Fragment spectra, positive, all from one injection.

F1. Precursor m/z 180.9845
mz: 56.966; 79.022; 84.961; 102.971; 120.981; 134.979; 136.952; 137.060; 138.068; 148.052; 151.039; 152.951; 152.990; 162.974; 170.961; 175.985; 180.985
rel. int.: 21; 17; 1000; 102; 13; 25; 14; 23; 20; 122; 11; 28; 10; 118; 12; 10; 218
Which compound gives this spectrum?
Likely inorganic or metal-containing ion. Confidence 0.80. RT 1.5 min.

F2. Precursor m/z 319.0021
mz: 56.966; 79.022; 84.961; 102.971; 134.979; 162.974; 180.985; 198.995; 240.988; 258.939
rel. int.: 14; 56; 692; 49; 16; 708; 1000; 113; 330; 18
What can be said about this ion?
Likely inorganic or metal-containing ion. Confidence 0.80. RT 1.5 min.

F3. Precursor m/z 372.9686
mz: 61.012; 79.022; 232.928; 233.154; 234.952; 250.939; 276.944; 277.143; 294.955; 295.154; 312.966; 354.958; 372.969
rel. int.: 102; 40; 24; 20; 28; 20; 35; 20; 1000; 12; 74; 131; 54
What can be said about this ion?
Likely inorganic or metal-containing ion. Confidence 0.80. RT 1.6 min.

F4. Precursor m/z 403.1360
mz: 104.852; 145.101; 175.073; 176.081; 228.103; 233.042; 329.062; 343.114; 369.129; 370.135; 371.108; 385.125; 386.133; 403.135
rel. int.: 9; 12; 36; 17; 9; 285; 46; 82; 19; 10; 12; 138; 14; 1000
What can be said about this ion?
Best ion formula, uncertain: C19H24NaO8+. This scan alone may not settle the call. Confidence 0.83. RT 1.6 min.
Peak assignments: 145.101 C11H13+ | 175.073 C9H12NaO2+ | 233.042 C10H10NaO5+ | 329.062 C15H14NaO7+ | 343.114 C17H20NaO6+ | 385.125 C19H22NaO7+ | 403.135 precursor

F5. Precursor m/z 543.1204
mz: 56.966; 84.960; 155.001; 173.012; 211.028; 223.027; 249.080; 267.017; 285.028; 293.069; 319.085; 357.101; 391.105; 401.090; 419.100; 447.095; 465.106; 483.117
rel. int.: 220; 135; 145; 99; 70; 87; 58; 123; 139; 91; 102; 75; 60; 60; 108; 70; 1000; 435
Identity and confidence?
Formula candidates: C20H31O13S2+ (score 0.24, explains 88%). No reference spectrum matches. RT 1.6 min.

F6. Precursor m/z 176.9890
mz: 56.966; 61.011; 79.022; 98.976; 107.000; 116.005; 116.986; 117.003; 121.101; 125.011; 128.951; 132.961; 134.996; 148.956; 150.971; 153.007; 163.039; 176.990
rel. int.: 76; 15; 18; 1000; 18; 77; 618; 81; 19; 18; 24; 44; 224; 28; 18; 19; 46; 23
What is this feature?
Likely inorganic or metal-containing ion. Confidence 0.80. RT 1.7 min.

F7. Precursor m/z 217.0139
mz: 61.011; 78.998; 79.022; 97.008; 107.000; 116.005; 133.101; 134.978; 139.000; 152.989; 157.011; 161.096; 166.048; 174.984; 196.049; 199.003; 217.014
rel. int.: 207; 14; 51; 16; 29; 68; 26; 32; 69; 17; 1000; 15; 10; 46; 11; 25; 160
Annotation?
Best ion formula, uncertain: C6H10NaO5S+. The call may need more than this one scan. Confidence 0.64. RT 1.7 min.
Peak assignments: 61.011 C2H5S+ | 79.022 C2H7OS+ | 139.000 C4H4NaO4+ | 157.011 C4H6NaO5+ | 217.014 precursor

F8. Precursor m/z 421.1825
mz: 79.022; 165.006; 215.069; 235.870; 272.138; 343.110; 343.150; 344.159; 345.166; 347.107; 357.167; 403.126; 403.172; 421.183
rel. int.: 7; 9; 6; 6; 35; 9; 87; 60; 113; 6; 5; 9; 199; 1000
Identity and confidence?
Neutral losses: H2O to 403.172. Formula candidates: C17H29N2O10+ (score 0.74, explains 84%). Top candidate: [M+H]+ of C17H28N2O10. Assuming C17H29N2O10+: assigned ions: 403.172 C17H27N2O9+, 345.166 C15H25N2O7+, 343.150 C15H23N2O7+. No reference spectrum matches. RT 1.7 min.

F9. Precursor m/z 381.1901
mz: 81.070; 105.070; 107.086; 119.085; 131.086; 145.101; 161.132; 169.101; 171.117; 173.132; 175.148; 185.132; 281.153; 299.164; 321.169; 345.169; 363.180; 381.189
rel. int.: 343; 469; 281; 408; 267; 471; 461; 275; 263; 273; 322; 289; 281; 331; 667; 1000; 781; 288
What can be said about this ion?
C20H29O7+; most likely C20H28O7 as [M+H]+. No structure assigned. Confidence 0.76. RT 1.7 min.
Peak assignments: 81.070 C6H9+ | 105.070 C8H9+ | 107.086 C8H11+ | 119.085 C9H11+ | 131.086 C10H11+ | 145.101 C11H13+ | 161.132 C12H17+ | 169.101 C13H13+ | 171.117 C13H15+ | 173.132 C13H17+ | 175.148 C13H19+ | 185.132 C14H17+ | 281.153 C19H21O2+ | 299.164 C19H23O3+ | 321.169 C18H25O5+ | 345.169 C20H25O5+ | 363.180 C20H27O6+ | 381.189 precursor

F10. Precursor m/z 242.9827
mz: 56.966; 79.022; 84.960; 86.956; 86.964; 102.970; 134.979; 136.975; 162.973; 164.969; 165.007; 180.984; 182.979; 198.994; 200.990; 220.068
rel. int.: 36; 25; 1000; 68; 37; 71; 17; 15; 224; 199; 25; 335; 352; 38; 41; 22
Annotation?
Likely inorganic or metal-containing ion. Confidence 0.80. RT 1.7 min.

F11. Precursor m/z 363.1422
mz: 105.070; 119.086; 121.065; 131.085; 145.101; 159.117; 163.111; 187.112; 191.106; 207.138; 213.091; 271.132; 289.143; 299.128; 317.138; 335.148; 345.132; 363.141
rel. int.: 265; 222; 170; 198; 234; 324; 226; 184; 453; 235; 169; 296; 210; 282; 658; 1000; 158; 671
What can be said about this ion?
Neutral losses: CO to 335.148, CH2O2 to 317.138, CH2O2 + H2O to 299.128, C2H2O3 to 289.143. Formula candidates: C19H23O7+ (score 0.73, explains 100%); C17H24NaO7+ (score 0.17, explains 100%). Top candidate: [M+H]+ of C19H22O7. Assuming C19H23O7+: assigned ions: 345.132 C19H21O6+, 335.148 C18H23O6+, 317.138 C18H21O5+, 299.128 C18H19O4+, 289.143 C17H21O4+, 271.132 C17H19O3+, 213.091 C14H13O2+, 207.138 C13H19O2+, 191.106 C12H15O2+, 187.112 C13H15O+, 163.111 C11H15O+, 159.117 C12H15+, 145.101 C11H13+, 131.085 C10H11+, 121.065 C8H9O+, 119.086 C9H11+, 105.070 C8H9+. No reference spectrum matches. RT 1.7 min.

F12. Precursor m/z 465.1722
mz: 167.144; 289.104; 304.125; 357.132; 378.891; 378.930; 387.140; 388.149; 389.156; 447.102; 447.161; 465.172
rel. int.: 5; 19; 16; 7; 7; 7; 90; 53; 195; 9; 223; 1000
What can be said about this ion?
Neutral losses: H2O to 447.161. Formula candidates: C30H25O5+ (score 0.47, explains 88%); C18H29N2O12+ (score 0.43, explains 88%). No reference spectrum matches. RT 1.8 min.

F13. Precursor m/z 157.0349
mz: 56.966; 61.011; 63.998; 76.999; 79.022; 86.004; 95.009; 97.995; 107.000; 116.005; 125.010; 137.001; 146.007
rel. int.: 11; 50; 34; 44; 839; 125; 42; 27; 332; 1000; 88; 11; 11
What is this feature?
Composition C4H13O2S2+; not identified further. Confidence 0.99. RT 1.8 min.
Peak assignments: 61.011 C2H5S+ | 79.022 C2H7OS+ | 107.000 C3H7S2+ | 125.010 C3H9OS2+

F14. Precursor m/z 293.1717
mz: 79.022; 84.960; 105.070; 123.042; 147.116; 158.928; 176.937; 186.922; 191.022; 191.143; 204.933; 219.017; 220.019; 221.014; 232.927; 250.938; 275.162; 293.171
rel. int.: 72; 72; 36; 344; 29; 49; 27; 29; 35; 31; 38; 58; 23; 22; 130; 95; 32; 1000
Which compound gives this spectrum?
C15H26NaO4+; most likely C15H26O4 as [M+Na]+. No structure assigned. RT 1.8 min.

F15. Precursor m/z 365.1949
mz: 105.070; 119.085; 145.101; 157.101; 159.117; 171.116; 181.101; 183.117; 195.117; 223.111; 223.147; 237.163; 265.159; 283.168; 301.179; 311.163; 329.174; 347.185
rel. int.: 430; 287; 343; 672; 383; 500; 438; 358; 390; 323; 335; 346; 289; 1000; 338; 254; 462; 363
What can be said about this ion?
C20H29O6+; most likely C20H28O6 as [M+H]+. No structure assigned. Confidence 0.86. RT 1.8 min.
Peak assignments: 105.070 C8H9+ | 119.085 C9H11+ | 145.101 C11H13+ | 157.101 C12H13+ | 159.117 C12H15+ | 171.116 C13H15+ | 181.101 C14H13+ | 183.117 C14H15+ | 195.117 C15H15+ | 223.147 C17H19+ | 237.163 C18H21+ | 265.159 C19H21O+ | 283.168 C19H23O2+ | 301.179 C19H25O3+ | 311.163 C20H23O3+ | 329.174 C20H25O4+ | 347.185 C20H27O5+

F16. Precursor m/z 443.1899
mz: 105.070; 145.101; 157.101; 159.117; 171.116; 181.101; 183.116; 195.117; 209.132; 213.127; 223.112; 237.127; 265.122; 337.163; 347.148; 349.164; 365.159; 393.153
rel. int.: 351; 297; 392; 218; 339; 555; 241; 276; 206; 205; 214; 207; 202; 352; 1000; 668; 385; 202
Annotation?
Likely calcium adduct ion: CaC15H35N2O10+. Confidence 0.59. RT 1.9 min.

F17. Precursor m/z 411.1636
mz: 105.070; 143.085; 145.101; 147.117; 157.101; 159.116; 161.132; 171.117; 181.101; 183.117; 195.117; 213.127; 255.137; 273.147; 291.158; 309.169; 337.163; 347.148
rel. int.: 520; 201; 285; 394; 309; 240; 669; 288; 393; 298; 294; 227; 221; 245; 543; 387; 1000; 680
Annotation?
Best ion formula, uncertain: C20H27O9+. Confidence 0.51. RT 1.9 min.
Peak assignments: 105.070 C8H9+ | 143.085 C11H11+ | 145.101 C11H13+ | 147.117 C11H15+ | 157.101 C12H13+ | 159.116 C12H15+ | 161.132 C12H17+ | 171.117 C13H15+ | 181.101 C14H13+ | 183.117 C14H15+ | 195.117 C15H15+ | 213.127 C15H17O+ | 255.137 C17H19O2+ | 273.147 C17H21O3+ | 291.158 C17H23O4+ | 309.169 C17H25O5+ | 337.163 C18H25O6+ | 347.148 C19H23O6+

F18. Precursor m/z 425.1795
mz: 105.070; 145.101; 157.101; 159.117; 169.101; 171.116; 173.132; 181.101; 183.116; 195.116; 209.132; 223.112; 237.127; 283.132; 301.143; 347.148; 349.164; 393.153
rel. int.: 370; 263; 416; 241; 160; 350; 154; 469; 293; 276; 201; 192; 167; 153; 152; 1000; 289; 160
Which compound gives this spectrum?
Best ion formula, uncertain: C21H29O9+. Confidence 0.54. RT 1.9 min.
Peak assignments: 105.070 C8H9+ | 145.101 C11H13+ | 157.101 C12H13+ | 159.117 C12H15+ | 169.101 C13H13+ | 171.116 C13H15+ | 173.132 C13H17+ | 181.101 C14H13+ | 183.116 C14H15+ | 195.116 C15H15+ | 209.132 C16H17+ | 223.112 C16H15O+ | 283.132 C18H19O3+ | 301.143 C18H21O4+ | 347.148 C19H23O6+ | 349.164 C19H25O6+ | 393.153 C20H25O8+

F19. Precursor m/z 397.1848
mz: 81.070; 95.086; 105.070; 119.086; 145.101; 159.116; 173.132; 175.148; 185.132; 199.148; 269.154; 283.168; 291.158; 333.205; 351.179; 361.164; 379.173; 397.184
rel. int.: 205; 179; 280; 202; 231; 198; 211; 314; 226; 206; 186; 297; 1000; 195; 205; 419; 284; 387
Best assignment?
Best ion formula, uncertain: C20H29O8+. Confidence 0.77. RT 1.9 min.
Peak assignments: 81.070 C6H9+ | 95.086 C7H11+ | 105.070 C8H9+ | 119.086 C9H11+ | 145.101 C11H13+ | 159.116 C12H15+ | 173.132 C13H17+ | 175.148 C13H19+ | 185.132 C14H17+ | 199.148 C15H19+ | 269.154 C18H21O2+ | 283.168 C19H23O2+ | 291.158 C17H23O4+ | 351.179 C19H27O6+ | 361.164 C20H25O6+ | 379.173 C20H27O7+ | 397.184 precursor

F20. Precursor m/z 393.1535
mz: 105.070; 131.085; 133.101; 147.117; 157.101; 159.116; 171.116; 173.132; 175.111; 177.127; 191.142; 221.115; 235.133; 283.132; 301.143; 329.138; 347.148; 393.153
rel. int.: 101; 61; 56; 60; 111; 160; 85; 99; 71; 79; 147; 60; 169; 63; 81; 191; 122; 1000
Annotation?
Best ion formula, uncertain: C20H25O8+. Confidence 0.54. RT 1.9 min.
Peak assignments: 105.070 C8H9+ | 131.085 C10H11+ | 133.101 C10H13+ | 147.117 C11H15+ | 157.101 C12H13+ | 159.116 C12H15+ | 171.116 C13H15+ | 173.132 C13H17+ | 175.111 C12H15O+ | 177.127 C12H17O+ | 191.142 C13H19O+ | 235.133 C14H19O3+ | 283.132 C18H19O3+ | 301.143 C18H21O4+ | 329.138 C19H21O5+ | 347.148 C19H23O6+ | 393.153 precursor

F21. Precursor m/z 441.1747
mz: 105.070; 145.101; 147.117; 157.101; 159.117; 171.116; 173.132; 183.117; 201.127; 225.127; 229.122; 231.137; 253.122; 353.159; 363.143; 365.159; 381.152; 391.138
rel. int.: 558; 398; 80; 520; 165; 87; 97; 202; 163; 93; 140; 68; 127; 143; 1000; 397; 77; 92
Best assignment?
Best ion formula, uncertain: C21H29O10+. Confidence 0.52. RT 1.9 min.
Peak assignments: 105.070 C8H9+ | 145.101 C11H13+ | 147.117 C11H15+ | 157.101 C12H13+ | 159.117 C12H15+ | 171.116 C13H15+ | 173.132 C13H17+ | 183.117 C14H15+ | 201.127 C14H17O+ | 225.127 C16H17O+ | 229.122 C15H17O2+ | 231.137 C15H19O2+ | 353.159 C18H25O7+ | 363.143 C19H23O7+ | 365.159 C19H25O7+ | 391.138 C20H23O8+
Ranked candidates for C21H28O10 [M+H]+: COC1OC(=O)C(O)C12C(C(C)(C)C)CC1OC(=O)C3C4(O)C(C)C(=O)OC4C(O)C132 (0.22) | not listed (0.78)

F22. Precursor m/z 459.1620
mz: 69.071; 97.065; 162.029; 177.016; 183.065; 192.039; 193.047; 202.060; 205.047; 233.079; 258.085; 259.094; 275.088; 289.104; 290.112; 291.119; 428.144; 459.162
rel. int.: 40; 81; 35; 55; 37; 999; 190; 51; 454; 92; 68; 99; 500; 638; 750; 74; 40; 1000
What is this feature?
Formula candidates: C19H27N2O11+ (score 0.17, explains 99%). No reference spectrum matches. RT 2.0 min.

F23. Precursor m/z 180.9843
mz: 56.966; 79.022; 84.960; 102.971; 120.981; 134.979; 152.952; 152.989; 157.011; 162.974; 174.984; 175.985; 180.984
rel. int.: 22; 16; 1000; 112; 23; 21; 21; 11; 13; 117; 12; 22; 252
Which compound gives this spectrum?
Likely inorganic or metal-containing ion. Confidence 0.80. RT 2.1 min.

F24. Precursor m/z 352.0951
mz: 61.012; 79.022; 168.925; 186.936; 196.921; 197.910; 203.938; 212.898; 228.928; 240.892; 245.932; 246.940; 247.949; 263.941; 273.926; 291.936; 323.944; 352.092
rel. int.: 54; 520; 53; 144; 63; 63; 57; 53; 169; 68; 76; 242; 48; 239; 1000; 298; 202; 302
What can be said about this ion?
Composition C18H19KNO4+; not identified further. This ion alone may not settle the call. Much of the strong signal is not assigned to this ion. RT 2.1 min.

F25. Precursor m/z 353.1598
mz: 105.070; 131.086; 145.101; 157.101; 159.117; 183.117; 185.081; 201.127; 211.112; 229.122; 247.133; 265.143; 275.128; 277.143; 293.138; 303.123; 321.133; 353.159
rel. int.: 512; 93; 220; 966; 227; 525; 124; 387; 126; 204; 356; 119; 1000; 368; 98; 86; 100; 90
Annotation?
C18H25O7+; most likely C18H24O7 as [M+H]+. No structure assigned. Confidence 0.80. RT 2.2 min.
Peak assignments: 105.070 C8H9+ | 131.086 C10H11+ | 145.101 C11H13+ | 157.101 C12H13+ | 159.117 C12H15+ | 183.117 C14H15+ | 185.081 C9H13O4+ | 201.127 C14H17O+ | 211.112 C15H15O+ | 229.122 C15H17O2+ | 247.133 C15H19O3+ | 265.143 C15H21O4+ | 275.128 C16H19O4+ | 277.143 C16H21O4+ | 293.138 C16H21O5+ | 303.123 C17H19O5+ | 321.133 C17H21O6+ | 353.159 precursor

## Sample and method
Organism or sample type: Tabernaemontana coffeoides
Mass spectrometer: Q Exactive
Extract: ethyl acetate (100%)
Material: leaves
Method: Q Exactive, reverse phase C18, ESI positive
Title: sdiv ecometabolomics toydataset
MassIVE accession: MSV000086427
